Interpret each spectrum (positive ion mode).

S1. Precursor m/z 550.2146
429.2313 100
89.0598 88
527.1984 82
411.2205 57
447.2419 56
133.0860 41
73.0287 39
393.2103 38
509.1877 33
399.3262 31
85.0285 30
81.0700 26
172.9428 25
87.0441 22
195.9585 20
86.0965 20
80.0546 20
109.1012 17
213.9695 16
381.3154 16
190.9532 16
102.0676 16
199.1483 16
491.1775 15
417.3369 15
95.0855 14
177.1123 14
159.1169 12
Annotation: Fragments with one fitting formula: 159.1169 C12H15+, 109.1012 C8H13+, 95.0855 C7H11+, 89.0598 C4H9O2+, 87.0441 C4H7O2+, 86.0965 C5H12N+, 85.0285 C4H5O2+, 81.0700 C6H9+, 73.0287 C3H5O2+. Observed at 4.4 min.

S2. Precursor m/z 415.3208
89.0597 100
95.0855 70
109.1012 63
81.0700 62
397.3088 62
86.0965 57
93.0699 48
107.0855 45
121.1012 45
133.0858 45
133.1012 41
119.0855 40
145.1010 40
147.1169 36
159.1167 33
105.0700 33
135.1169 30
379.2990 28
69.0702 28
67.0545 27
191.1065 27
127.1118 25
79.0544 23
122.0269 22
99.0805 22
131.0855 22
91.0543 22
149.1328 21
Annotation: Mass differences fit 2 H2O to 379.2990. Fragments with one fitting formula: 159.1167 C12H15+, 149.1328 C11H17+, 147.1169 C11H15+, 145.1010 C11H13+, 135.1169 C10H15+, 131.0855 C10H11+, 127.1118 C8H15O+, 121.1012 C9H13+, 119.0855 C9H11+, 109.1012 C8H13+, 107.0855 C8H11+, 105.0700 C8H9+, 99.0805 C6H11O+, 95.0855 C7H11+, 93.0699 C7H9+, 91.0543 C7H7+, 89.0597 C4H9O2+, 86.0965 C5H12N+, 81.0700 C6H9+, 79.0544 C6H7+, 69.0702 C5H9+, 67.0545 C5H7+. Observed at 4.4 min.

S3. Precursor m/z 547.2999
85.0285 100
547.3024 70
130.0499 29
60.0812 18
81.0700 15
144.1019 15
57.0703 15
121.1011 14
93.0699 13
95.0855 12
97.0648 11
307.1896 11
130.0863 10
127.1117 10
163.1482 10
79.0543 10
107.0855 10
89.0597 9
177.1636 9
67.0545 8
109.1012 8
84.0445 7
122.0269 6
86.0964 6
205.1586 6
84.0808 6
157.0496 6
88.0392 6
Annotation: Tentative formulas, best first: C29H43N2O8+ (100% of fragment height). Fragments with one fitting formula: 163.1482 C12H19+, 157.0496 C7H9O4+, 144.1019 C7H14NO2+, 130.0863 C6H12NO2+, 130.0499 C5H8NO3+, 127.1117 C8H15O+, 121.1011 C9H13+, 109.1012 C8H13+, 107.0855 C8H11+, 97.0648 C6H9O+, 95.0855 C7H11+, 93.0699 C7H9+, 89.0597 C4H9O2+, 88.0392 C3H6NO2+, 86.0964 C5H12N+, 85.0285 C4H5O2+, 84.0808 C5H10N+, 84.0445 C4H6NO+, 81.0700 C6H9+, 79.0543 C6H7+, 67.0545 C5H7+, 60.0812 C3H10N+, 57.0703 C4H9+. Observed at 4.4 min.

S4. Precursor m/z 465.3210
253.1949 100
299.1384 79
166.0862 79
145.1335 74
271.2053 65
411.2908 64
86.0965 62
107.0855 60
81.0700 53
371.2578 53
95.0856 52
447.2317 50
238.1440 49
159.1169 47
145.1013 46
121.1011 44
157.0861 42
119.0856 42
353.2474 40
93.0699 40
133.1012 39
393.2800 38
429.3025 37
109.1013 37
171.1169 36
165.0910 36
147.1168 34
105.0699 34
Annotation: Mass differences fit 3 H2O to 411.2908. Fragments with one fitting formula: 171.1169 C13H15+, 159.1169 C12H15+, 157.0861 C8H13O3+, 147.1168 C11H15+, 145.1335 C7H17N2O+, 145.1013 C11H13+, 121.1011 C9H13+, 119.0856 C9H11+, 109.1013 C8H13+, 107.0855 C8H11+, 105.0699 C8H9+, 95.0856 C7H11+, 93.0699 C7H9+, 86.0965 C5H12N+, 81.0700 C6H9+. Observed at 4.3 min.

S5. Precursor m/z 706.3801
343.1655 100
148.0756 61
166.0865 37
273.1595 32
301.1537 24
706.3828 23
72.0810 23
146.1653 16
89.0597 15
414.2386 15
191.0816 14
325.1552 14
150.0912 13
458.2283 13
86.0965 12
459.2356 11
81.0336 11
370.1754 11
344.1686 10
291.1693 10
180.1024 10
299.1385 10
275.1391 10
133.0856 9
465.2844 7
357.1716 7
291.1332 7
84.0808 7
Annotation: Fragments with one fitting formula: 150.0912 C9H12NO+, 146.1653 C7H20N3+, 89.0597 C4H9O2+, 86.0965 C5H12N+, 84.0808 C5H10N+, 81.0336 C5H5O+, 72.0810 C4H10N+. Observed at 4.3 min.

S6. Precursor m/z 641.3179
180.1019 100 "C10H14NO2+"
303.1696 32 "C17H23N2O3+"
308.1121 22 "C15H18NO6+"
398.2076 19 "C22H28N3O4+"
208.0969 18 "C11H14NO3+"
124.0757 16 "C7H10NO+"
280.1175 11 "C14H18NO5+"
293.1490 7 "C15H21N2O4+"
262.1071 6 "C14H16NO4+"
393.1659 6 "C19H25N2O7+"
181.1055 4
162.0913 3
166.0864 3
192.1017 3
206.0811 3
274.1308 3
290.1018 3
233.1284 3
216.1019 3
304.1727 2
209.1285 2
Annotation: Tentative composition C33H45N4O9+. Another ion of the same compound would help confirm this. Confidence 0.62. Observed at 4.3 min.

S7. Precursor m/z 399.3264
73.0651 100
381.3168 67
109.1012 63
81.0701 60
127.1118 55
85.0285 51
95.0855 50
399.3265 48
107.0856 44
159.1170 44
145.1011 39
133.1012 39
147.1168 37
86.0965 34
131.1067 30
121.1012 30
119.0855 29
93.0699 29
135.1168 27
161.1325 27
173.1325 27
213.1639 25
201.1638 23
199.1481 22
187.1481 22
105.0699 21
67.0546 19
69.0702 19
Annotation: Mass differences fit H2O to 381.3168. Fragments with one fitting formula: 173.1325 C13H17+, 161.1325 C12H17+, 159.1170 C12H15+, 147.1168 C11H15+, 145.1011 C11H13+, 135.1168 C10H15+, 131.1067 C7H15O2+, 127.1118 C8H15O+, 121.1012 C9H13+, 119.0855 C9H11+, 109.1012 C8H13+, 107.0856 C8H11+, 105.0699 C8H9+, 95.0855 C7H11+, 93.0699 C7H9+, 86.0965 C5H12N+, 85.0285 C4H5O2+, 81.0701 C6H9+, 73.0651 C4H9O+, 69.0702 C5H9+, 67.0546 C5H7+. Observed at 4.5 min.

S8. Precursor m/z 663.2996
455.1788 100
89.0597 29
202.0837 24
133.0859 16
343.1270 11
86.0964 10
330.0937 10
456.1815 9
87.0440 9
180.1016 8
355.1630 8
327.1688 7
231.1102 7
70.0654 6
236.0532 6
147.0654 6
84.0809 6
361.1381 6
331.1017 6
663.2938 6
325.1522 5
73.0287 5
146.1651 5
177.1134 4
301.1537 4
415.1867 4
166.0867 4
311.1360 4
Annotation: Fragments with one fitting formula: 147.0654 C6H11O4+, 89.0597 C4H9O2+, 87.0440 C4H7O2+, 86.0964 C5H12N+, 84.0809 C5H10N+, 70.0654 C4H8N+. Observed at 4.3 min.

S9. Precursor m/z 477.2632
85.0285 100 "C4H5O2+"
477.2587 48 "C22H41N2O7S+ precursor"
255.1590 31 "C14H23O4+"
153.1275 23 "C10H17O+"
60.0812 13 "C3H10N+"
89.0597 11 "C4H9O2+"
232.1366 9 "C11H22NO2S+"
171.1380 9 "C10H19O2+"
144.1019 8 "C7H14NO2+"
69.0702 7 "C5H9+"
86.0965 7 "C5H12N+"
130.0498 7 "C5H8NO3+"
84.0809 7 "C5H10N+"
130.0863 6 "C6H12NO2+"
133.0860 5
215.1100 5 "C11H19O2S+"
70.0654 5 "C4H8N+"
81.0700 4 "C6H9+"
95.0855 4 "C7H11+"
73.0287 4 "C3H5O2+"
151.0755 4
191.1063 4
109.1011 4
93.0699 3
135.1169 3
107.0856 3
83.0856 3
306.2061 3
Annotation: Tentative composition C22H41N2O7S+. Confidence 0.85. Observed at 4.3 min.

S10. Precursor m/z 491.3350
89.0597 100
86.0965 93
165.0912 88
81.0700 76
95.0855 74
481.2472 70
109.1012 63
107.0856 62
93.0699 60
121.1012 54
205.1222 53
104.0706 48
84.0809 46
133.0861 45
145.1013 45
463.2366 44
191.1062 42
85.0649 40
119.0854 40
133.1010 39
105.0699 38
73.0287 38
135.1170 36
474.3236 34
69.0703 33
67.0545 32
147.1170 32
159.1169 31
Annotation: Fragments with one fitting formula: 159.1169 C12H15+, 147.1170 C11H15+, 145.1013 C11H13+, 135.1170 C10H15+, 121.1012 C9H13+, 119.0854 C9H11+, 109.1012 C8H13+, 107.0856 C8H11+, 105.0699 C8H9+, 104.0706 C4H10NO2+, 95.0855 C7H11+, 93.0699 C7H9+, 89.0597 C4H9O2+, 86.0965 C5H12N+, 85.0649 C5H9O+, 84.0809 C5H10N+, 81.0700 C6H9+, 73.0287 C3H5O2+, 69.0703 C5H9+, 67.0545 C5H7+. Observed at 4.4 min.

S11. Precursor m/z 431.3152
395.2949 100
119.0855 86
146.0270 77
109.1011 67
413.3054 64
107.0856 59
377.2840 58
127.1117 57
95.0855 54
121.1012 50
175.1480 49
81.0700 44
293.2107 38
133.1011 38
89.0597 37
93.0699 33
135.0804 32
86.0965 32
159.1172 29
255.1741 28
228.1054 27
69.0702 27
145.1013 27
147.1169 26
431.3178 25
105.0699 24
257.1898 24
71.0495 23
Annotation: Mass differences fit H2O to 413.3054, 2 H2O to 395.2949, 3 H2O to 377.2840. Fragments with one fitting formula: 159.1172 C12H15+, 147.1169 C11H15+, 145.1013 C11H13+, 135.0804 C9H11O+, 127.1117 C8H15O+, 121.1012 C9H13+, 119.0855 C9H11+, 109.1011 C8H13+, 107.0856 C8H11+, 105.0699 C8H9+, 95.0855 C7H11+, 93.0699 C7H9+, 89.0597 C4H9O2+, 86.0965 C5H12N+, 81.0700 C6H9+, 71.0495 C4H7O+, 69.0702 C5H9+. Observed at 4.4 min.

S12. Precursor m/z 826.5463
387.2530 100 "C24H35O4+"
405.2635 93 "C24H37O5+"
351.2319 61 "C24H31O2+"
369.2424 54 "C24H33O3+"
323.2365 24 "C23H31O+"
305.2256 15 "C23H29+"
388.2565 9
406.2668 9
333.2209 8 "C24H29O+"
352.2359 6
243.1376 5 "C16H19O2+"
370.2452 4
269.1530 4
195.1168 4
159.1167 3
309.1860 3
95.0855 3
81.0336 3
99.0440 2
341.2482 2
209.1324 2
422.2907 2
241.1228 2
131.0857 2
185.1324 2
223.1489 2
Annotation: [2M+NH4]+ of C24H36O5; a weak lead is 3a-7,12-diketo-cholanic-acid, CC(CCC(=O)O)C1CCC2C3C(=O)CC4CC(O)CCC4(C)C3CC(=O)C12C or something close to it. Likely class: Steroids and steroid derivatives. Another ion of the same compound would help confirm this. Confidence 0.60. Observed at 4.4 min.

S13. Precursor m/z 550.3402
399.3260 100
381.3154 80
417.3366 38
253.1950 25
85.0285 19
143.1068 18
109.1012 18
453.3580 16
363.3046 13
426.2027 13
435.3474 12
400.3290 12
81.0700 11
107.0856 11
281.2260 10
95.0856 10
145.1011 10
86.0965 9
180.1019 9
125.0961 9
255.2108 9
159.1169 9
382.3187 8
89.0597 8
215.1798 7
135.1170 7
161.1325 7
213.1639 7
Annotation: Likely formula C27H48O8S ([M+NH4]+, ion C27H52NO8S+). Observed at 4.3 min.

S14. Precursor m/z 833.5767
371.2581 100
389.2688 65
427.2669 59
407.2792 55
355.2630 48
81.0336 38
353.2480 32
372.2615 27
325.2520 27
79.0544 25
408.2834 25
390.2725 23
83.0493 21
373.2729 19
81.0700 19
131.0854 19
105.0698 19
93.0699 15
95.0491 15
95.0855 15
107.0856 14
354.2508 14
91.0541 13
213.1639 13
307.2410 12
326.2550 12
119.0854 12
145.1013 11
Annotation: Fragments with one fitting formula: 145.1013 C11H13+, 131.0854 C10H11+, 119.0854 C9H11+, 107.0856 C8H11+, 105.0698 C8H9+, 95.0855 C7H11+, 95.0491 C6H7O+, 93.0699 C7H9+, 91.0541 C7H7+, 83.0493 C5H7O+, 81.0700 C6H9+, 81.0336 C5H5O+, 79.0544 C6H7+. Observed at 4.3 min.

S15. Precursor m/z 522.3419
522.3428 100 "C29H48NO7+ precursor"
118.0863 25 "C5H12NO2+"
72.0810 16 "C4H10N+"
116.0706 8 "C5H10NO2+"
81.0700 5 "C6H9+"
277.2162 4 "C18H29O2+"
89.0598 3
95.0855 3 "C7H11+"
85.0286 3 "C4H5O2+"
84.0809 3 "C5H10N+"
67.0547 3 "C5H7+"
107.0856 3 "C8H11+"
121.1012 3 "C9H13+"
165.0912 2 "C10H13O2+"
70.0655 2 "C4H8N+"
86.0966 2 "C5H12N+"
93.0699 2 "C7H9+"
109.1012 2 "C8H13+"
125.0962 2 "C8H13O+"
119.0850 2 "C9H11+"
133.1010 2
135.1168 2 "C10H15+"
133.0861 2
189.1122 2 "C9H17O4+"
105.0700 1 "C8H9+"
99.0805 1 "C6H11O+"
161.1327 1 "C12H17+"
147.1170 1 "C11H15+"
Annotation: Tentative composition C29H48NO7+. Confidence 0.80. Observed at 4.3 min.

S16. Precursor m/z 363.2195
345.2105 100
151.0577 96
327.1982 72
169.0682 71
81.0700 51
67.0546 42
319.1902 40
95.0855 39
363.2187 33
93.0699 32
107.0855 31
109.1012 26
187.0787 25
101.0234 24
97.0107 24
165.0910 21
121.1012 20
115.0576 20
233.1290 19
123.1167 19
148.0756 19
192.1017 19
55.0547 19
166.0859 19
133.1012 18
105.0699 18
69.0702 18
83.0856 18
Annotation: Mass differences fit 2 H2O to 327.1982. Fragments with one fitting formula: 123.1167 C9H15+, 121.1012 C9H13+, 109.1012 C8H13+, 107.0855 C8H11+, 105.0699 C8H9+, 101.0234 C4H5O3+, 95.0855 C7H11+, 93.0699 C7H9+, 83.0856 C6H11+, 81.0700 C6H9+, 69.0702 C5H9+, 67.0546 C5H7+, 55.0547 C4H7+. Observed at 4.3 min.

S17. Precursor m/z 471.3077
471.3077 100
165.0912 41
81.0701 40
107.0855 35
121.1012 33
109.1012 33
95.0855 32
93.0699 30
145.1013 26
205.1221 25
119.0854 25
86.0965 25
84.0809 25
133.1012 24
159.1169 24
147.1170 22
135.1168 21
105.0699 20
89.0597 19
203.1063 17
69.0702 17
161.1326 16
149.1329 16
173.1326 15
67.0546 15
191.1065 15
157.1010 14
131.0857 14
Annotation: Tentative formulas, best first: C24H43N2O7+ (100% of fragment height). Fragments with one fitting formula: 173.1326 C13H17+, 161.1326 C12H17+, 159.1169 C12H15+, 157.1010 C12H13+, 149.1329 C11H17+, 147.1170 C11H15+, 145.1013 C11H13+, 135.1168 C10H15+, 131.0857 C10H11+, 121.1012 C9H13+, 119.0854 C9H11+, 109.1012 C8H13+, 107.0855 C8H11+, 105.0699 C8H9+, 95.0855 C7H11+, 93.0699 C7H9+, 89.0597 C4H9O2+, 86.0965 C5H12N+, 84.0809 C5H10N+, 81.0701 C6H9+, 69.0702 C5H9+, 67.0546 C5H7+. Observed at 4.4 min.

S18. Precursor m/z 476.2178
172.0757 100 "C11H10NO+"
144.0808 15 "C10H10N+"
257.1282 13 "C15H17N2O2+"
476.2174 10 "C27H30N3O5+ precursor"
130.0651 10 "C9H8N+"
287.1385 8 "C16H19N2O3+ (C11H11NO2 lost)"
173.0793 4
303.1334 4 "C16H19N2O4+ (C11H11NO lost)"
305.1491 3
245.1283 2
165.0912 2
Annotation: Tentative composition C27H30N3O5+. Confidence 0.66. Observed at 4.5 min.

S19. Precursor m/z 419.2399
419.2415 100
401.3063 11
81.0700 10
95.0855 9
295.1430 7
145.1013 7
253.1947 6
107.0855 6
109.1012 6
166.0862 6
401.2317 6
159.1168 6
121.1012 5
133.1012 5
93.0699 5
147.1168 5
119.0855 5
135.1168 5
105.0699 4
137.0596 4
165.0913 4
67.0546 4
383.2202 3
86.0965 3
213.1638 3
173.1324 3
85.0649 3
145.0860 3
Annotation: Mass differences fit 2 H2O to 383.2202. Fragments with one fitting formula: 173.1324 C13H17+, 159.1168 C12H15+, 147.1168 C11H15+, 145.1013 C11H13+, 145.0860 C7H13O3+, 135.1168 C10H15+, 121.1012 C9H13+, 119.0855 C9H11+, 109.1012 C8H13+, 107.0855 C8H11+, 105.0699 C8H9+, 95.0855 C7H11+, 93.0699 C7H9+, 86.0965 C5H12N+, 85.0649 C5H9O+, 81.0700 C6H9+, 67.0546 C5H7+. Observed at 4.4 min.

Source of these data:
Species: Homo sapiens
Instrument: Q Exactive
Study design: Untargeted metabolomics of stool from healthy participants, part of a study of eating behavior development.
This injection: method: C18 RP-UHPLC, Q Exactive, positive mode; clinical group: healthy; extract: ethanol-water (9:1); material: stool
Title: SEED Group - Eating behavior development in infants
Keywords: Metabolomics
MassIVE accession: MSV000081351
